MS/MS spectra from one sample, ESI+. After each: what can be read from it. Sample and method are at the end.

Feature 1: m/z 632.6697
252.2679 <11> "C17H34N+";
264.2683 <100> "C18H34N+";
282.2789 <19> "C18H36NO+";
368.3894 <4> "C24H50NO+";
602.6190 <8>;
614.6230 <29>;
630.6253 <2>
Call: Best ion formula, uncertain: C43H86NO+. Elutes at 8.9 min.

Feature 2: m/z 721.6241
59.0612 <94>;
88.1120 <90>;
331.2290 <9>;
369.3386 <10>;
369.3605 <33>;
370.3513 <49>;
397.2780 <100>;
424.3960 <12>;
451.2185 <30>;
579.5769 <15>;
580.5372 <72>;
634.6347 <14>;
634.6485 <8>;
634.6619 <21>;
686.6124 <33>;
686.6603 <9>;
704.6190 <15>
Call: Low-mass fragments fit 88.1120 C5H14N+, 59.0612 C2H7N2+. Elutes at 9.0 min.

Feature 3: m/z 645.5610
121.0999 <3>;
123.1159 <1>;
125.1314 <1>;
135.1153 <2>;
147.1190 <4>;
149.1308 <2>;
161.1319 <3>;
175.1447 <2>;
189.1610 <1>;
201.1612 <2>;
203.1797 <2>;
215.1726 <1>;
217.1940 <2>;
219.2149 <2>;
229.1937 <1>;
233.2267 <4>;
243.2032 <2>;
243.2236 <1>;
247.2390 <2>;
255.2106 <2>;
257.2322 <2>;
277.2119 <6>;
313.2827 <1>;
365.3160 <1>;
367.3359 <11> "C27H43+";
368.1733 <2>;
369.2731 <1>;
369.3517 <100> "C27H45+";
627.6458 <1>;
645.5573 <77> "precursor"
Call: A weak lead: CE 18:4, C45H72O2, [M+H]+. Elutes at 9.1 min.

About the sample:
Study design: Serum from people with fatty liver disease (NAFLD/NASH) was collected at baseline and after 1 and 12 months of subcutaneous leptin treatment. The study asks how the serum metabolome changes during leptin administration.
Method: positive mode QTOF
Run type: pooled QC
Data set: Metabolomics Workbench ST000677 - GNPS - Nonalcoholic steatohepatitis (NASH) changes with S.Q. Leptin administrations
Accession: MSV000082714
